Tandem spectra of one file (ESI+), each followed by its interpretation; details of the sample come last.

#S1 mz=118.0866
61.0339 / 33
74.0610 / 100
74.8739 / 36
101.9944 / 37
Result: Composition C5H12NO2+; not identified further. Much of the strong signal is not assigned to this ion. tR 0.1 min. Energy setting: 35.

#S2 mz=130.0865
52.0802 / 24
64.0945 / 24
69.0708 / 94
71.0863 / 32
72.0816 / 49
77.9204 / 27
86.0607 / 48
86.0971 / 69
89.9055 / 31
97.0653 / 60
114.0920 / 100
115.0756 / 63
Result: Tentative composition C6H12NO2+. tR 2.6 min. Energy setting: 35.

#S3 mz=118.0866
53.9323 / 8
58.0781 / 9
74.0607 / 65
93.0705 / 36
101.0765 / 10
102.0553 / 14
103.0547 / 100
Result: Composition C5H12NO2+; not identified further. Much of the strong signal is not assigned to this ion. tR 3.8 min. Energy setting: 35.

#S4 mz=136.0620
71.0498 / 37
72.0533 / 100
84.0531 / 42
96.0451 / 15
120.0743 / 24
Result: Tentative composition C5H6N5+. This scan alone may not settle the call. Much of the strong signal is not assigned to this ion. tR 4.0 min. Energy setting: 35.

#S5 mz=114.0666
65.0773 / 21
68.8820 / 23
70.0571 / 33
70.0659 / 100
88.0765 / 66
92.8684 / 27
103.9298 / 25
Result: Tentative composition C4H8N3O+. Much of the strong signal is not assigned to this ion. tR 4.0 min. Energy setting: 35.

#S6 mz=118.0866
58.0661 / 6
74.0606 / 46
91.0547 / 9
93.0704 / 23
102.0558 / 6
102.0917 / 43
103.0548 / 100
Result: Composition C5H12NO2+; not identified further. Much of the strong signal is not assigned to this ion. tR 4.5 min. Energy setting: 35.

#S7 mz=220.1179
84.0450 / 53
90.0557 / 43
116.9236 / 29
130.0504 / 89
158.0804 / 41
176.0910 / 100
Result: Tentative composition C9H18NO5+. (p = 0.82). tR 4.5 min. Energy setting: 35.
Peak assignments: 84.0450: C4H6NO+ loss of C5H12O4; 90.0557: C3H8NO2+ loss of C6H10O3; 130.0504: C5H8NO3+ loss of C4H10O2
Candidates for C9H17NO5 [M+H]+, with the chance of each: 2-amino-5-(4-hydroxybutoxy)-5-oxopentanoic acid, NC(CCC(=O)OCCCCO)C(=O)O, p=8%; O=C(O)CCCN1COCCOCCO1 (in silico), p=6%; pantothenic acid, CC(C)(CO)C(O)C(=O)NCCC(=O)O, p=5%; none of these, p=81%

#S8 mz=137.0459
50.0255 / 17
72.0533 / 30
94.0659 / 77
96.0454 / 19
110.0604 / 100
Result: Tentative composition C5H5N4O+. Much of the strong signal is not assigned to this ion. tR 5.0 min. Energy setting: 35.

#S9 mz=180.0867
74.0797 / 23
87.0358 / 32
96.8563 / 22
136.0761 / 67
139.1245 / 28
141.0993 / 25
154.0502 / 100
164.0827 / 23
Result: Tentative composition C6H14NO5+. Much of the strong signal is not assigned to this ion. tR 7.2 min. Energy setting: 35.

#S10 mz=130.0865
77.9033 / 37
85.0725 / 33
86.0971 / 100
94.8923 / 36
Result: Composition C6H12NO2+; not identified further. Much of the strong signal is not assigned to this ion. tR 11.9 min. Energy setting: 35.

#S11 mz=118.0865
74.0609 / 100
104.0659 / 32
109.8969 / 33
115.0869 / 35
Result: Composition C5H12NO2+; not identified further. Much of the strong signal is not assigned to this ion. tR 27.6 min. Energy setting: 35.

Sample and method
Source: Mus musculus
Instrument: Thermo Q Exactive Orbitrap
Preparation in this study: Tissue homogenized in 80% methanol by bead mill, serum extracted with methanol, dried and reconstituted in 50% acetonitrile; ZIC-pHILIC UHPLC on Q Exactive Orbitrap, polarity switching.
Sample metadata: genotype: Akita diabetic dam; health: diabetic pregnancy (hyperglycemic); material: fetal heart; time: embryonic day 12; treatment: 13C-glucose infusion of dam for 3 hours
Dataset: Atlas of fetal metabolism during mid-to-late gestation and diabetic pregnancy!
